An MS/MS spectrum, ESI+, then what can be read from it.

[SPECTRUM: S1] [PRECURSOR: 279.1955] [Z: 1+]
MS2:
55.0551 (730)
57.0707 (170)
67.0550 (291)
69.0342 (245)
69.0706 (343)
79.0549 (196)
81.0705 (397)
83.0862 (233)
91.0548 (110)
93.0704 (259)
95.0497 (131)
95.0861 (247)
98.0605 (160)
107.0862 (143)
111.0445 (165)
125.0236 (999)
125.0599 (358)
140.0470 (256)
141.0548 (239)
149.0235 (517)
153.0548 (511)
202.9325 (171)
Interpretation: [M+H]+ of C17H26O3; a weak lead is 4-methoxy-6-undec-10-enylpyran-2-one, C=CCCCCCCCCCc1cc(OC)cc(=O)o1 or something close to it. Retention time: 12.3 min. Collision energy 55.
Fragment ions: m/z 55.0551 C4H7+; m/z 57.0707 C4H9+; m/z 67.0550 C5H7+; m/z 69.0342 C4H5O+; m/z 69.0706 C5H9+; m/z 79.0549 C6H7+; m/z 81.0705 C6H9+; m/z 83.0862 C6H11+; m/z 91.0548 C7H7+; m/z 93.0704 C7H9+; m/z 95.0497 C6H7O+; m/z 95.0861 C7H11+; m/z 107.0862 C8H11+; m/z 111.0445 C6H7O2+; m/z 125.0236 C6H5O3+; m/z 125.0599 C7H9O2+; m/z 140.0470 C7H8O3+•; m/z 141.0548 C7H9O3+; m/z 153.0548 C8H9O3+
Possible structures for C17H26O3 [M+H]+ (probability): 4-methoxy-6-undec-10-enylpyran-2-one, C=CCCCCCCCCCc1cc(OC)cc(=O)o1, p=0.56; other, p=0.44

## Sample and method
Sample origin: Bacteroides fragilis
Acquired on: Thermo Q-Exactive HF
Preparation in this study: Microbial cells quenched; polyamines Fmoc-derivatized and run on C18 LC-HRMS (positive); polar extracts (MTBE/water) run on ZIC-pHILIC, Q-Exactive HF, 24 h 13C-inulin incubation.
Method: Fmoc-derivatization-LC-HRMS
Material: microbial cells
Time: 24 h
Strain: ATCC 25285
Treatment: 13C-labelled inulin tracer
Dataset: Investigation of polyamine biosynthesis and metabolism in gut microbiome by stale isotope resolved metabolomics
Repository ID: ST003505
